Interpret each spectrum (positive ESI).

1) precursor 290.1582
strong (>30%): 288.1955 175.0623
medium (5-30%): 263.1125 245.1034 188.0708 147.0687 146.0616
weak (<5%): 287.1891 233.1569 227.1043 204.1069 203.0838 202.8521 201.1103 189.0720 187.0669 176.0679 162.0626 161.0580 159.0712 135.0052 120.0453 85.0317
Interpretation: Ion formula probably C14H20N5O2+. Some main peaks are unassigned, so the spectrum may be mixed. tR 5.3 min.

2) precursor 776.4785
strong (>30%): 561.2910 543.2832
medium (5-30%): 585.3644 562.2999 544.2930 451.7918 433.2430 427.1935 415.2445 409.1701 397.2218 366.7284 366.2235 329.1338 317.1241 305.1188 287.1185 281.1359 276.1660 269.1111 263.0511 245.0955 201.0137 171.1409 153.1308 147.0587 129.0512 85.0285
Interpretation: Ion formula probably C39H70NO14+. tR 5.3 min.
Candidates for C39H66O14 [M+NH4]+, with the chance of each: COC1(CC(C)C)OC2C(O)C3C4CCC5CC(OC6OC(CO)C(O)C(O)C6OC6OC(CO)C(O)C(O)C6O)CCC5(C)C4CCC3(C)C2C1C, p=0.10; CC(CO)CCC1(O)OC2CC3C4CCC5CC(OC6OC(CO)C(O)C(O)C6OC6OC(CO)C(O)C(O)C6O)CCC5(C)C4CCC3(C)C2C1C, p=0.06; CC(CCC1(O)OC2CC3C4CCC5CC(OC6OC(CO)C(O)C(O)C6O)CCC5(C)C4CCC3(C)C2C1C)C(O)C1OC(CO)C(O)C(O)C1O, p=0.05; Anemarrhenasaponin I, CC(C)CCC1(O)OC2C(O)C3C4CCC5CC(OC6OC(CO)C(O)C(O)C6OC6OC(CO)C(O)C(O)C6O)CCC5(C)C4CCC3(C)C2C1C, p=0.05; not listed, p=0.74
Peaks: 85.0285 = C4H5O2+; 245.0955 = C18H13O+; 281.1359 = C15H21O5+; 305.1188 = C20H17O3+; 317.1241 = C14H21O8+; 329.1338 = C26H17+; 397.2218 = C21H33O7+; 409.1701 = C17H29O11+; 427.1935 = C21H31O9+; 433.2430 = C21H37O9+; 543.2832 = C27H43O11+; 544.2930 = C23H46NO13+; 561.2910 = C27H45O12+; 585.3644 = C31H53O10+ (C8H17NO4 lost)

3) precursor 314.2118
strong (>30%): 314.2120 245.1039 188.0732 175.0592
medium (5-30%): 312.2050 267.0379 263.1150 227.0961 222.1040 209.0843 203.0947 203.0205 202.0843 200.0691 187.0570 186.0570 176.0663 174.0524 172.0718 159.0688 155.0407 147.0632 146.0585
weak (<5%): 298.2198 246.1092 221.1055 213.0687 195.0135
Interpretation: Ion formula probably C20H28NO2+. Some main peaks are unassigned, so the spectrum may be mixed. tR 5.1 min.

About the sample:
Sample origin: Pseudomonas aeruginosa
Mass spectrometer: microTOF LC
Strain: PA14
Genotype: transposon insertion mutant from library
Extract: ethyl acetate/methanol
Study: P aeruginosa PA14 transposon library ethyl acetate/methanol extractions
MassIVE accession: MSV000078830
